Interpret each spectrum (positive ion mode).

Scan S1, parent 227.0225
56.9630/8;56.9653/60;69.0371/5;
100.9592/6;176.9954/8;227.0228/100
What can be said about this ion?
Reads as inorganic or metal-containing ion. Confidence 0.65. tR 94 s.

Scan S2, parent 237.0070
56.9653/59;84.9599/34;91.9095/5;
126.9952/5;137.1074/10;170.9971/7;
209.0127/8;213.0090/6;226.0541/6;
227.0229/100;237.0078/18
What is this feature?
Probably not a sample metabolite as such: calcium adduct ion, CaC9H9O5+. Confidence 0.61. tR 93 s.

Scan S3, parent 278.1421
61.0112/7 (C2H5S+);80.9483/27;86.0968/45;
95.0859/13 (C7H11+);111.0800/7 (C7H11O+);119.0858/54 (C9H11+);
120.0810/38;137.0963/97 (C9H13O+);147.0800/9 (C10H11O+);
155.1071/26 (C9H15O2+);165.0912/36 (C10H13O2+);166.0866/9 (C9H12NO2+);
183.1023/33 (C10H15O3+ (C2H9NOS lost));201.0950/8 (C10H17O2S+ (C2H7NO2 lost));201.1126/38 (C10H17O4+ (C2H7NS lost));
215.0741/10 (C10H15O3S+ (C2H9NO lost));215.1037/7;246.2249/8;
255.7966/8;261.1157/100 (C12H21O4S+ (NH3 lost));263.9700/7;
278.1448/13 (precursor)
What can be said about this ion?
Ion formula probably C12H24NO4S+. Confidence 0.78. tR 163 s.

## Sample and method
Organism: Rattus norvegicus
Acquired on: Q Exactive
Preparation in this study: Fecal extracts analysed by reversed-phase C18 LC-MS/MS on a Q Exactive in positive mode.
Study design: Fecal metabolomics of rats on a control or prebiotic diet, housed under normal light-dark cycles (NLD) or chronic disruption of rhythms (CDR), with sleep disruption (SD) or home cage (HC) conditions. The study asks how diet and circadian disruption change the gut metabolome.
Sample: setting: chronic disruption of rhythms; treatment: control diet; material: feces
Project: ONR Primary - Rat - fecal
MassIVE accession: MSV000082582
